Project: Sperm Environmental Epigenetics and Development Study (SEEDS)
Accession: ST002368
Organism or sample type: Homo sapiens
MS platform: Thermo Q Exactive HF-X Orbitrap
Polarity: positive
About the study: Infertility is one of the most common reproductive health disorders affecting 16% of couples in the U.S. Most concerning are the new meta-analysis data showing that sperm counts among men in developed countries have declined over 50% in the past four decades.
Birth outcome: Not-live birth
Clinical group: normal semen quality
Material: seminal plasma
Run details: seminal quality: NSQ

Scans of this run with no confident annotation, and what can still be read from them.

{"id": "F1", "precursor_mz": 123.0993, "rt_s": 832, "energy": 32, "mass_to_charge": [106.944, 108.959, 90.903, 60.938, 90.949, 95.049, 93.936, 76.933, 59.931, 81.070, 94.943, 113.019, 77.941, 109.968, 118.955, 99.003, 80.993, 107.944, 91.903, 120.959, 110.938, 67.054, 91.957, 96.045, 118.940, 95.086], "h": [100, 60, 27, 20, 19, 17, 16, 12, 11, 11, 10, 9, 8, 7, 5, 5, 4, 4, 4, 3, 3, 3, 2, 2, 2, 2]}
No confident match or formula. The spectrum may be mixed.

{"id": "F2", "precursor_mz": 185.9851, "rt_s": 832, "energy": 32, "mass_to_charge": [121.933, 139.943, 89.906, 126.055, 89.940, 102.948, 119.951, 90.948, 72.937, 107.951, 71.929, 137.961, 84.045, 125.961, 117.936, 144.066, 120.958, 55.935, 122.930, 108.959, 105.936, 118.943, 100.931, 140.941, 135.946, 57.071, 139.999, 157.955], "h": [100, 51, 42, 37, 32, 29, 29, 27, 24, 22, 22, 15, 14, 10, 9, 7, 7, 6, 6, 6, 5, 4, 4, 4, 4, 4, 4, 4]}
Likely inorganic or metal-containing ion. Confidence 0.80. The spectrum may be mixed.

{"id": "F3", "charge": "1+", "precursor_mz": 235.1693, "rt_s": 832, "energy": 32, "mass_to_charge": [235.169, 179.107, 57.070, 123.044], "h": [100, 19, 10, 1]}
[M+H]+ of C15H22O2, probably 3,5-Ditert-butyl-4-hydroxybenzaldehyde, CC(C)(C)c1cc(C=O)cc(C(C)(C)C)c1O. Confidence 0.88.
Structure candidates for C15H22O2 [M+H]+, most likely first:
  3,5-Ditert-butyl-4-hydroxybenzaldehyde, CC(C)(C)c1cc(C=O)cc(C(C)(C)C)c1O, p=0.88
  3,5-Di-tert-butylsalicylaldehyde, CC(C)(C)c1cc(C=O)c(O)c(C(C)(C)C)c1, p=0.06
  none of these, p=0.06
Peaks:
  57.070 = C4H9+
  179.107 = C11H15O2+
  235.169 = precursor

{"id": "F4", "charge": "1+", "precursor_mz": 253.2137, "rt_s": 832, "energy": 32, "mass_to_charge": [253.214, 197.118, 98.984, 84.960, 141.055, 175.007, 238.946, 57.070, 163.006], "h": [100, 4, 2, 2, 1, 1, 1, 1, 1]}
Low-mass fragments fit 57.070 C4H9+.

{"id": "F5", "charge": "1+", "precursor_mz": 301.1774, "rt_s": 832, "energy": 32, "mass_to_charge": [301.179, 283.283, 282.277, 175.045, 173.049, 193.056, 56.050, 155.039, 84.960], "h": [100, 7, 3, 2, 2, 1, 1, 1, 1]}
Ion formula C17H26NaO3+; adduct and structure open. This ion alone may not settle the call.

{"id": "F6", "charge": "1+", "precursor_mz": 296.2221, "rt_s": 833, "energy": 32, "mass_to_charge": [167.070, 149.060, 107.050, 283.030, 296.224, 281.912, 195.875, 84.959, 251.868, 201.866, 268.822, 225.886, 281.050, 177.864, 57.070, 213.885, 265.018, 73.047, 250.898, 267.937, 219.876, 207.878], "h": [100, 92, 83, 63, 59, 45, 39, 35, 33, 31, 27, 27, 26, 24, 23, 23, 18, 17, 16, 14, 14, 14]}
C17H30NO3+; most likely C17H26O3 as [M+NH4]+. No structure assigned. Much of the strong signal is not assigned to this ion.

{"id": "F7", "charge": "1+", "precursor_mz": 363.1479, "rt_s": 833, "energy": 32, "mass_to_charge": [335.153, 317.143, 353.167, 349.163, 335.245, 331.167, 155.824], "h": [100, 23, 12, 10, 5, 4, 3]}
Precursor loses CO to 335.153, CH2O2 to 317.143. Formula candidates: C19H24ClN2O3+ (score 0.16, explains 54%).

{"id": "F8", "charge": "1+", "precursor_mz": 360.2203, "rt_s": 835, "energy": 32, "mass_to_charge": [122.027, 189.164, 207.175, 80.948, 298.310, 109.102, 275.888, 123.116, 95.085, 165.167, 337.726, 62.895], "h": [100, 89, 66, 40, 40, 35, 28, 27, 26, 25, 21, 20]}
C18H34NO4S+; most likely C18H33NO4S as [M+H]+. No structure assigned. A better scan would help confirm this. Confidence 0.92.
Peaks:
  95.085 = C7H11+
  109.102 = C8H13+
  122.027 = C3H8NO2S+
  123.116 = C9H15+
  189.164 = C14H21+
  207.175 = C14H23O+

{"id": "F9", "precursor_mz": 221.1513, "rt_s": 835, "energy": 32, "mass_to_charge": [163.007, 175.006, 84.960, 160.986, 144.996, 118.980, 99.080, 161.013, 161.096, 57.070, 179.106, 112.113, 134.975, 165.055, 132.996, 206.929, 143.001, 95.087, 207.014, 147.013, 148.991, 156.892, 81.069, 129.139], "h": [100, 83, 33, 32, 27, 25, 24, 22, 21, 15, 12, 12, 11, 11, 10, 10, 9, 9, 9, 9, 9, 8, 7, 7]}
Low-mass fragments fit 129.139 C7H17N2+, 112.113 C7H14N+, 99.080 C6H11O+, 81.069 C6H9+, 57.070 C4H9+.

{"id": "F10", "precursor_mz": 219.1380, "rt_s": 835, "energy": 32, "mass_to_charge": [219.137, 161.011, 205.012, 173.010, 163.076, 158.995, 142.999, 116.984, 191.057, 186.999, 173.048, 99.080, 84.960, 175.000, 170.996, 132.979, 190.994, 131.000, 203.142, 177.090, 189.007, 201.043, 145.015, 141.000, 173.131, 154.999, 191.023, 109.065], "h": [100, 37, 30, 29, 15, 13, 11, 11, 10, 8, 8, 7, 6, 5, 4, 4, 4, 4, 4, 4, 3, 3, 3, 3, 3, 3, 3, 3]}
Best ion formula, uncertain: C14H19O2+. This spectrum alone may not be enough to confirm it. The spectrum may be mixed.

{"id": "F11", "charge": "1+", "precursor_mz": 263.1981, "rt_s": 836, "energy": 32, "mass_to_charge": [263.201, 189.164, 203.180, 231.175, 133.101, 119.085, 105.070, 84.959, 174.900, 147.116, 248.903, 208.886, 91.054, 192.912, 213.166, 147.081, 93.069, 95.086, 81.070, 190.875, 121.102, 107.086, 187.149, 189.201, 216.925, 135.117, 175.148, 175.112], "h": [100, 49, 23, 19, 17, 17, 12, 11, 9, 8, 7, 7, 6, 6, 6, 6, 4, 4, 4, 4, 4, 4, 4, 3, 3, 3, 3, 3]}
Best ion formula, uncertain: C17H27O2+. Confidence 0.78. The spectrum may be mixed.
Peaks:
  81.070 = C6H9+
  91.054 = C7H7+
  93.069 = C7H9+
  95.086 = C7H11+
  105.070 = C8H9+
  107.086 = C8H11+
  119.085 = C9H11+
  121.102 = C9H13+
  133.101 = C10H13+
  135.117 = C10H15+
  147.081 = C10H11O+
  175.112 = C12H15O+
  175.148 = C13H19+
  187.149 = C14H19+
  189.164 = C14H21+
  203.180 = C15H23+
  231.175 = C16H23O+
  263.201 = precursor

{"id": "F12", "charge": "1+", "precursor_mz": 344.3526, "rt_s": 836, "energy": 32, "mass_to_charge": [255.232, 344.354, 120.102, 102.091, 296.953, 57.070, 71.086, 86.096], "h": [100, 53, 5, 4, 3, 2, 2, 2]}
Low-mass fragments fit 120.102 C5H14NO2+. Formula candidates: C21H46NO2+ (score 0.23, explains 41%). The spectrum may be mixed.

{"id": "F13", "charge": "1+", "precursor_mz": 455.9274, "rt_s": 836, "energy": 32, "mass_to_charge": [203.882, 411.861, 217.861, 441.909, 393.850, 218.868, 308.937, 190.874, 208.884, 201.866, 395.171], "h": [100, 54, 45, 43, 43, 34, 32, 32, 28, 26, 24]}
Likely inorganic or metal-containing ion. Confidence 0.80.

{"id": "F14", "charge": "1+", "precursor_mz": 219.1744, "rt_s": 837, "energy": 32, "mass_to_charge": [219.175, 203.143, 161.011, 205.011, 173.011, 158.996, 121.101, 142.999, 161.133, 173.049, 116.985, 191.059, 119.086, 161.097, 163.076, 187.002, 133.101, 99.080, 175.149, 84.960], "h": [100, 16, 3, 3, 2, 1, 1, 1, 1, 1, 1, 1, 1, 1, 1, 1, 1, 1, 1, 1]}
C15H23O+; most likely C15H22O as [M+H]+. No structure assigned. Confidence 0.85.
Peaks:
  99.080 = C6H11O+
  119.086 = C9H11+
  121.101 = C9H13+
  133.101 = C10H13+
  161.097 = C11H13O+
  161.133 = C12H17+
  203.143 = C14H19O+
  219.175 = precursor

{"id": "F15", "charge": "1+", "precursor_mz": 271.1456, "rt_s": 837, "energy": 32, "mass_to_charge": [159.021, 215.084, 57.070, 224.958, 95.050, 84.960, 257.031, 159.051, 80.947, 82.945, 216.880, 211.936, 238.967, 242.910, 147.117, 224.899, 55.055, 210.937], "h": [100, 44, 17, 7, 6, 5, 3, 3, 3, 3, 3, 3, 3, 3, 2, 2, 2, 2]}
C14H24O3P+; most likely C14H23O3P as [M+H]+. No structure assigned. Class: Benzene and substituted derivatives. Confidence 0.86.
Structure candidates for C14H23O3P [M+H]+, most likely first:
  (2,4-ditert-butylphenyl) dihydrogen phosphite, CC(C)(C)c1ccc(OP(O)O)c(C(C)(C)C)c1, p=0.36
  none of these, p=0.64
Peaks:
  57.070 = C4H9+
  159.021 = C6H8O3P+
  215.084 = C10H16O3P+

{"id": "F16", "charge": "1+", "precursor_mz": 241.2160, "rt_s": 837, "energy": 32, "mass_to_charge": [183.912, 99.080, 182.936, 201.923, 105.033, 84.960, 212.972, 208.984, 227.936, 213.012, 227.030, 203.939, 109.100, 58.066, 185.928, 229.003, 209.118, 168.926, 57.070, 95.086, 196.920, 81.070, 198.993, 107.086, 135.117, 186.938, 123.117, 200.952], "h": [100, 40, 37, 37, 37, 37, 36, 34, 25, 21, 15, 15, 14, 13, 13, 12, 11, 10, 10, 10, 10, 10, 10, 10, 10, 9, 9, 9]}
C15H29O2+; most likely C15H28O2 as [M+H]+. No structure assigned. Much of the strong signal is not assigned to this ion. The spectrum may be mixed.

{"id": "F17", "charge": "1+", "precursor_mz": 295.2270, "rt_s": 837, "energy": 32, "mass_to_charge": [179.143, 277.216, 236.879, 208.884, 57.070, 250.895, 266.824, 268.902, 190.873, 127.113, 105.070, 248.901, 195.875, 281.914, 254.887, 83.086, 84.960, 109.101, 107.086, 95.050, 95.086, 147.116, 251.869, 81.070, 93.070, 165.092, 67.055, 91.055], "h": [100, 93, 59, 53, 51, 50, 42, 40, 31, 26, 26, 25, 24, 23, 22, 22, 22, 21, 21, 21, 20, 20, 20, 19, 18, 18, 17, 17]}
Precursor loses H2O to 277.216. Low-mass fragments fit 147.116 C11H15+, 109.101 C8H13+, 107.086 C8H11+, 105.070 C8H9+, 95.086 C7H11+, 93.070 C7H9+, 91.055 C7H7+, 83.086 C6H11+, 81.070 C6H9+, 67.055 C5H7+, 57.070 C4H9+. Possible markers: 91.055 (benzyl or tropylium). The spectrum may be mixed.

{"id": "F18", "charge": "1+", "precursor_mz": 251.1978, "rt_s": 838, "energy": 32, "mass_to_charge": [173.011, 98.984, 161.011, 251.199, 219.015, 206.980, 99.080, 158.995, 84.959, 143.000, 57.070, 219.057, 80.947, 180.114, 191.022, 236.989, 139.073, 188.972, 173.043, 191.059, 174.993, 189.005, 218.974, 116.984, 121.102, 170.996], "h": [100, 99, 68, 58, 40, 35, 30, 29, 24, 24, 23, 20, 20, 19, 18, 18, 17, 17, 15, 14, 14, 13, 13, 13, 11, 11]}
Low-mass fragments fit 99.080 C6H11O+, 57.070 C4H9+. The spectrum may be mixed.

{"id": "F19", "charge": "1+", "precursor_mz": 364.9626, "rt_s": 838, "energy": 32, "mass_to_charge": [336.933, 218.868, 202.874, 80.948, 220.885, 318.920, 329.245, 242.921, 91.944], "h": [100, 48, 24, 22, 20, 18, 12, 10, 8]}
Likely inorganic or metal-containing ion. Confidence 0.80.
